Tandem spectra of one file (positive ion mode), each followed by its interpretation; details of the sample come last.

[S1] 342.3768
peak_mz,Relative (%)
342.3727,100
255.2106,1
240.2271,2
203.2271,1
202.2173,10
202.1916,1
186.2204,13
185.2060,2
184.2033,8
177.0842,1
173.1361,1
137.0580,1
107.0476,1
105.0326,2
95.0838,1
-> C22H48NO+; most likely C22H48NO as [M]+. No structure assigned. Estimated probability 0.88. tR 356 s.
Ranked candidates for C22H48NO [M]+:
  0.21 CCCCCCCCCC[N+](C)(C)CCCCCCCCCCO (in silico)
  0.79 not listed
Annotated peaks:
  342.3727 precursor
  202.2173 C12H28NO+
  186.2204 C12H28N+
  95.0838 C7H11+

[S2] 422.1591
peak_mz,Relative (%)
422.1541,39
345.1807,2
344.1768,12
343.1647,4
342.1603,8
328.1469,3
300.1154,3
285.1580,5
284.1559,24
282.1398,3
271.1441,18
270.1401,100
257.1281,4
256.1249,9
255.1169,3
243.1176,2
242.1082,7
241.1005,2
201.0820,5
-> Tentatively CC(C)c1nc(N(C)S(C)(=O)=O)nc(-c2ccc(F)cc2)c1C=CC1OCCO1 or a related isomer (C20H24FN3O4S, [M+H]+). Estimated probability 0.52. tR 358 s.
Annotated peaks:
  422.1541 precursor
  344.1768 C19H23FN3O2+ (CH2O2S lost)
  242.1082 C14H13FN3+
  201.0820 C12H10FN2+

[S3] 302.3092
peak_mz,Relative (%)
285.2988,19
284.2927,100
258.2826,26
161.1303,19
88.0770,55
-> Best ion formula, uncertain: C18H40NO2+. Estimated probability 0.79. tR 358 s.
Ranked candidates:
  0.25 stearic acid, CCCCCCCCCCCCCCCCCC(=O)O as [M+NH4]+
  0.03 2,2'-(Tetradecylimino)diethanol, CCCCCCCCCCCCCCN(CCO)CCO as [M+H]+
  0.72 not listed
Annotated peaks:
  284.2927 C18H38NO+ (H2O lost)
  88.0770 C4H10NO+

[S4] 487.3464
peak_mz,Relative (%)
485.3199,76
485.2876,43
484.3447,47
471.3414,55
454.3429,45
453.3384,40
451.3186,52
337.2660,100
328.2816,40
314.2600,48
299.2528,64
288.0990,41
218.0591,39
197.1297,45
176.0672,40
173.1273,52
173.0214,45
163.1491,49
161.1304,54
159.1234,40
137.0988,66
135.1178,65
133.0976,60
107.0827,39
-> Best ion formula, uncertain: C30H47O5+. This scan alone may not settle the call. tR 361 s.

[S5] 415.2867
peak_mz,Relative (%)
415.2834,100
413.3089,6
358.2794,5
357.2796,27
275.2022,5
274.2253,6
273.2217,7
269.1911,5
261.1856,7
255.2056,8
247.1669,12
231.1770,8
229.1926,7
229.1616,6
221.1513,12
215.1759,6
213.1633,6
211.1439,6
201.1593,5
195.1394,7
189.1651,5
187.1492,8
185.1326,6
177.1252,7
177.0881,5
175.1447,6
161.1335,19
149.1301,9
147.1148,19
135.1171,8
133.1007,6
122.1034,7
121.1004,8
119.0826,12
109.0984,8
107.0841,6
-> C24H40NaO4+; most likely C24H40O4 as [M+Na]+. No structure assigned. This scan alone may not settle the call. Estimated probability 0.80. tR 363 s.
Ranked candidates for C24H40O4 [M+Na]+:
  0.06 Deoxycholic acid, CC(CCC(=O)O)C1CCC2C3CCC4CC(O)CCC4(C)C3CC(O)C12C
  0.04 CC(CCC(=O)O)C1CCC2C3CCC4CC(O)CCC4(C)C3C(O)CC12C
  0.90 not listed
Annotated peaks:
  415.2834 precursor
  275.2022 C18H27O2+
  261.1856 C17H25O2+
  195.1394 C12H19O2+
  189.1651 C14H21+
  187.1492 C14H19+
  185.1326 C14H17+
  177.0881 C9H14NaO2+
  161.1335 C12H17+
  135.1171 C10H15+
  133.1007 C10H13+

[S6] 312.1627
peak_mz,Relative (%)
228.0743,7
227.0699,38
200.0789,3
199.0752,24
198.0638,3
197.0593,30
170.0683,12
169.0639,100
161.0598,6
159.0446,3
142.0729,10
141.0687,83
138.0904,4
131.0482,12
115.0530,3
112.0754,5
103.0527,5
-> Best ion formula, uncertain: C16H26NO3S+. Estimated probability 0.63. tR 366 s.
Annotated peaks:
  169.0639 C12H9O+
  161.0598 C10H9O2+
  141.0687 C11H9+
  131.0482 C9H7O+
  112.0754 C6H10NO+
  103.0527 C8H7+

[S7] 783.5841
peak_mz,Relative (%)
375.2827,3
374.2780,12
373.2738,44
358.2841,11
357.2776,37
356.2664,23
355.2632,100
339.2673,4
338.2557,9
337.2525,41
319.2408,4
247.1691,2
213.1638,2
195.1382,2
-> Tentatively CC(CCC(=O)O)C1CCC2C3C(O)CC4CC(OC(=O)CCC(C)C5CCC6C7C(O)CC8CC(O)CCC8(C)C7CC(O)C56C)CCC4(C)C3CCC12C or a related isomer (C48H78O8, [M+H]+). Estimated probability 0.51. tR 368 s.
Ranked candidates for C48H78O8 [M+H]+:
  0.33 CC(CCC(=O)O)C1CCC2C3C(O)CC4CC(OC(=O)CCC(C)C5CCC6C7C(O)CC8CC(O)CCC8(C)C7CC(O)C56C)CCC4(C)C3CCC12C
  0.10 CC(CCC(=O)OC1CCC2(C)C(C1)CC(O)C1C2CC(O)C2(C)C(C(C)CCC(=O)O)CCC12)C1CCC2C3CCC4CC(O)CCC4(C)C3CC(O)C12C
  0.07 CC(CCC(=O)OC1CCC2(C)C(C1)CC(O)C1C2CC(O)C2(C)C(C(C)CCC(=O)O)CCC12)C1CCC2C3C(O)CC4CC(O)CCC4(C)C3CCC12C
  0.50 not listed
Annotated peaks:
  373.2738 C24H37O3+
  357.2776 C24H37O2+
  355.2632 C24H35O2+
  339.2673 C24H35O+
  337.2525 C24H33O+
  319.2408 C24H31+

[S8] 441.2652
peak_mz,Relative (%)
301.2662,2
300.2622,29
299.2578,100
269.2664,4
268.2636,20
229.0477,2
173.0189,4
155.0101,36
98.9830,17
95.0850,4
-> A weak lead: LPG O-14:1, C20H41O8P, [M+H]+. This scan alone may not settle the call. Estimated probability 0.55. tR 371 s.
Annotated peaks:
  299.2578 C18H35O3+
  155.0101 C3H8O5P+
  98.9830 H4O4P+

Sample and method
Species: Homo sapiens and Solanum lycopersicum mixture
Acquired on: maXis
Extract: 70/30 methanol/water, SPE Oasis HLB
Material: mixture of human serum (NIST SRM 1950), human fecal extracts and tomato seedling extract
Serum percent: 0
Data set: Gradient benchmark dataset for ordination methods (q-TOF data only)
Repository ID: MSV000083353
